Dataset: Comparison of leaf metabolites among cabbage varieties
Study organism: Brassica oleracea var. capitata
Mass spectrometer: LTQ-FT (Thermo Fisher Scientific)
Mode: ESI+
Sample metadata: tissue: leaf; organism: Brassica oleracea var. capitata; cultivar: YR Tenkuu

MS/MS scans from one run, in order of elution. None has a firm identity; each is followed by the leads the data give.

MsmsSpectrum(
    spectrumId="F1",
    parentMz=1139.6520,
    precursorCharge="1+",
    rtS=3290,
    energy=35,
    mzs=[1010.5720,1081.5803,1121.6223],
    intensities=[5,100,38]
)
[M+K]+ of C60H92N8O11; a weak lead is Aureobasidin A, CCC(C)C1NC(=O)C2CCCN2C(=O)C(Cc2ccccc2)N(C)C(=O)C(Cc2ccccc2)NC(=O)C(C(C)C)N(C)C(=O)C(C(C)CC)OC(=O)C(C(C)(C)O)N(C)C(=O)C(CC(C)C)NC(=O)C(C(C)C)N(C)C1=O or something close to it. Another ion of the same compound would help confirm this.
Assigned peaks: 1081.5803: C56H82KN8O11+ loss of C4H10

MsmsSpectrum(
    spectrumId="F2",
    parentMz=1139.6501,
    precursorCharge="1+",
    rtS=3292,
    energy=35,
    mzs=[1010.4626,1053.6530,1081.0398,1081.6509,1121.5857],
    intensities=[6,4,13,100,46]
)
[M+K]+ of C60H92N8O11; a weak lead is Aureobasidin A, CCC(C)C1NC(=O)C2CCCN2C(=O)C(Cc2ccccc2)N(C)C(=O)C(Cc2ccccc2)NC(=O)C(C(C)C)N(C)C(=O)C(C(C)CC)OC(=O)C(C(C)(C)O)N(C)C(=O)C(CC(C)C)NC(=O)C(C(C)C)N(C)C1=O or something close to it. Another ion of the same compound would help confirm this.
Assigned peaks: 1053.6530: C57H90KN8O8+ loss of C3H2O3; 1081.6509: C58H90KN8O9+ loss of C2H2O2

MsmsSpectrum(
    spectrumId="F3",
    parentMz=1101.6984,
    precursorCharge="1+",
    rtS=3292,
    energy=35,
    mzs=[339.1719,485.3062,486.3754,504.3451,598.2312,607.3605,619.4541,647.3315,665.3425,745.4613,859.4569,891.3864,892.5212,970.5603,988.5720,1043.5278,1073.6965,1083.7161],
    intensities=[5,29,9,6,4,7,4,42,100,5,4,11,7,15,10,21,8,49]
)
[M+H]+ of C60H92N8O11; a weak lead is Aureobasidin A, CCC(C)C1NC(=O)C2CCCN2C(=O)C(Cc2ccccc2)N(C)C(=O)C(Cc2ccccc2)NC(=O)C(C(C)C)N(C)C(=O)C(C(C)CC)OC(=O)C(C(C)(C)O)N(C)C(=O)C(CC(C)C)NC(=O)C(C(C)C)N(C)C1=O or something close to it.
Candidates for C60H92N8O11 [M+H]+, with the chance of each: Aureobasidin A, CCC(C)C1NC(=O)C2CCCN2C(=O)C(Cc2ccccc2)N(C)C(=O)C(Cc2ccccc2)NC(=O)C(C(C)C)N(C)C(=O)C(C(C)CC)OC(=O)C(C(C)(C)O)N(C)C(=O)C(CC(C)C)NC(=O)C(C(C)C)N(C)C1=O: 0.56; CCC(C)C1OC(=O)C(C(C)(C)O)N(C)C(=O)C(CC(C)C)NC(=O)C(C(C)C)N(C)C(=O)C(CC(C)C)NC(=O)C2CCCN2C(=O)C(Cc2ccccc2)N(C)C(=O)C(Cc2ccccc2)NC(=O)C(C(C)C)N(C)C1=O: 0.04; something else: 0.40
Assigned peaks: 892.5212: C47H70N7O10+; 988.5720: C53H78N7O11+; 1073.6965: C59H93N8O10+ loss of CO

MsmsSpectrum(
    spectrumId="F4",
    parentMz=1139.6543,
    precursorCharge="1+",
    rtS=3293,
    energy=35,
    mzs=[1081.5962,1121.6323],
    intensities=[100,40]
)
[M+K]+ of C60H92N8O11; a weak lead is Aureobasidin A, CCC(C)C1NC(=O)C2CCCN2C(=O)C(Cc2ccccc2)N(C)C(=O)C(Cc2ccccc2)NC(=O)C(C(C)C)N(C)C(=O)C(C(C)CC)OC(=O)C(C(C)(C)O)N(C)C(=O)C(CC(C)C)NC(=O)C(C(C)C)N(C)C1=O or something close to it. Another ion of the same compound would help confirm this.
Assigned peaks: 1081.5962: C58H86KN6O11+ loss of C2H6N2; 1121.6323: C60H90KN8O10+ loss of H2O

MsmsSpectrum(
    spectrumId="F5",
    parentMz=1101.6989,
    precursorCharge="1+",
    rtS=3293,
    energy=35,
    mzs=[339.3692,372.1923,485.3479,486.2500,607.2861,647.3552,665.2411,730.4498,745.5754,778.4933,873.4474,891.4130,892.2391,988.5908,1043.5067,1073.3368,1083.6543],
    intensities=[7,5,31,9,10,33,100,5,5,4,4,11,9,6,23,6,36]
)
[M+H]+ of C60H92N8O11; a weak lead is Aureobasidin A, CCC(C)C1NC(=O)C2CCCN2C(=O)C(Cc2ccccc2)N(C)C(=O)C(Cc2ccccc2)NC(=O)C(C(C)C)N(C)C(=O)C(C(C)CC)OC(=O)C(C(C)(C)O)N(C)C(=O)C(CC(C)C)NC(=O)C(C(C)C)N(C)C1=O or something close to it. A better scan would help confirm this.
Candidates for C60H92N8O11 [M+H]+, with the chance of each: Aureobasidin A, CCC(C)C1NC(=O)C2CCCN2C(=O)C(Cc2ccccc2)N(C)C(=O)C(Cc2ccccc2)NC(=O)C(C(C)C)N(C)C(=O)C(C(C)CC)OC(=O)C(C(C)(C)O)N(C)C(=O)C(CC(C)C)NC(=O)C(C(C)C)N(C)C1=O: 0.52; CCC(C)C1OC(=O)C(C(C)(C)O)N(C)C(=O)C(CC(C)C)NC(=O)C(C(C)C)N(C)C(=O)C(CC(C)C)NC(=O)C2CCCN2C(=O)C(Cc2ccccc2)N(C)C(=O)C(Cc2ccccc2)NC(=O)C(C(C)C)N(C)C1=O: 0.03; something else: 0.45
Assigned peaks: 665.2411: C33H37N4O11+

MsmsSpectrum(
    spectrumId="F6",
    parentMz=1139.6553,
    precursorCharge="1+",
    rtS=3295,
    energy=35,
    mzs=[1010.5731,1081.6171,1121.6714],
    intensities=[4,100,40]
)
Tentative composition C60H92KN8O11+. Another ion of the same compound would help confirm this.

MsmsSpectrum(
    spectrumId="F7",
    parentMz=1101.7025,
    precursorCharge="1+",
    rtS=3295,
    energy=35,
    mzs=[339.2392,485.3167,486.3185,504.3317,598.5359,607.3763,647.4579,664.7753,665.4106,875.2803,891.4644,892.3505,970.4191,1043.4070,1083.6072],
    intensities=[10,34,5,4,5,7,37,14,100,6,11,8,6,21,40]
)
[M+H]+ of C60H92N8O11; a weak lead is Aureobasidin A, CCC(C)C1NC(=O)C2CCCN2C(=O)C(Cc2ccccc2)N(C)C(=O)C(Cc2ccccc2)NC(=O)C(C(C)C)N(C)C(=O)C(C(C)CC)OC(=O)C(C(C)(C)O)N(C)C(=O)C(CC(C)C)NC(=O)C(C(C)C)N(C)C1=O or something close to it. A better scan would help confirm this.
Candidates for C60H92N8O11 [M+H]+, with the chance of each: Aureobasidin A, CCC(C)C1NC(=O)C2CCCN2C(=O)C(Cc2ccccc2)N(C)C(=O)C(Cc2ccccc2)NC(=O)C(C(C)C)N(C)C(=O)C(C(C)CC)OC(=O)C(C(C)(C)O)N(C)C(=O)C(CC(C)C)NC(=O)C(C(C)C)N(C)C1=O: 0.52; CCC(C)C1OC(=O)C(C(C)(C)O)N(C)C(=O)C(CC(C)C)NC(=O)C(C(C)C)N(C)C(=O)C(CC(C)C)NC(=O)C2CCCN2C(=O)C(Cc2ccccc2)N(C)C(=O)C(Cc2ccccc2)NC(=O)C(C(C)C)N(C)C1=O: 0.03; something else: 0.45
Assigned peaks: 891.4644: C45H63N8O11+

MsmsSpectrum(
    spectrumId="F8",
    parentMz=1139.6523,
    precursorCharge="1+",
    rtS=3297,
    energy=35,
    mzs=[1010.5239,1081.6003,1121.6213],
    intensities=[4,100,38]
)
[M+K]+ of C60H92N8O11; a weak lead is Aureobasidin A, CCC(C)C1NC(=O)C2CCCN2C(=O)C(Cc2ccccc2)N(C)C(=O)C(Cc2ccccc2)NC(=O)C(C(C)C)N(C)C(=O)C(C(C)CC)OC(=O)C(C(C)(C)O)N(C)C(=O)C(CC(C)C)NC(=O)C(C(C)C)N(C)C1=O or something close to it. Another ion of the same compound would help confirm this.
Assigned peaks: 1010.5239: C54H77KN5O11+
